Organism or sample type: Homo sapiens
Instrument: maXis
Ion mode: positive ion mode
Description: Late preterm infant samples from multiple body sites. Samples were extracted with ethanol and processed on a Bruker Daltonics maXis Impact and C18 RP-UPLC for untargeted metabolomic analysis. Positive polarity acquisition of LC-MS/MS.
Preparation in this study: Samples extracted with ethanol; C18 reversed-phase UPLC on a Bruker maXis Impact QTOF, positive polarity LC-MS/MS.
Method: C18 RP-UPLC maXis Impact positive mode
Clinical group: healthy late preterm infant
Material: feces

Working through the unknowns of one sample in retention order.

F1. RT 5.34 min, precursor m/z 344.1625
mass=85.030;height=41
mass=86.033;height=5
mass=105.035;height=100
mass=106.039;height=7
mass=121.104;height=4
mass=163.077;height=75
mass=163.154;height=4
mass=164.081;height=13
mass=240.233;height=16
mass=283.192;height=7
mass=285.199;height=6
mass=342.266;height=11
Tentative formulas, best first: C18H22N3O4+, score 0.54. The first would be C18H21N3O4 as [M+H]+. Assuming C18H22N3O4+: fragments: 163.077 C10H11O2+, 105.035 C7H5O+, 85.030 C4H5O2+. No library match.

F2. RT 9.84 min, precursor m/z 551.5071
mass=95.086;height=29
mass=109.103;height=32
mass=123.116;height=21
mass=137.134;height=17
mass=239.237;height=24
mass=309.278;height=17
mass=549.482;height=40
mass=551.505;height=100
Best ion formula, uncertain: C35H67O4+. A better scan would help confirm this.
Assigned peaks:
- 95.086 C7H11+
- 109.103 C8H13+
- 137.134 C10H17+
- 239.237 C16H31O+
- 309.278 C20H37O2+
- 551.505 precursor

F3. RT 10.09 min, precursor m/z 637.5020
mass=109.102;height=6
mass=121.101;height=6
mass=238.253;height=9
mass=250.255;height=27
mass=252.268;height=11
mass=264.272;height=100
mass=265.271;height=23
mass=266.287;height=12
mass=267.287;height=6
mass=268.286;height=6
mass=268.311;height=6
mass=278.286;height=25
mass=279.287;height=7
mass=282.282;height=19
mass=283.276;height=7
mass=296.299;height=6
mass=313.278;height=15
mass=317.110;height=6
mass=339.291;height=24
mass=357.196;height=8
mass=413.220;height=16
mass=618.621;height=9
A weak lead: HexCer 27:0;O3, C33H65NO9, [M+NH4]+.
Assigned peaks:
- 109.102 C8H13+
- 121.101 C9H13+
- 238.253 C16H32N+
- 250.255 C17H32N+
- 252.268 C17H34N+
- 264.272 C18H34N+
- 266.287 C18H36N+
- 278.286 C19H36N+
- 282.282 C18H36NO+
- 283.276 C17H35N2O+
- 296.299 C19H38NO+
- 339.291 C21H39O3+
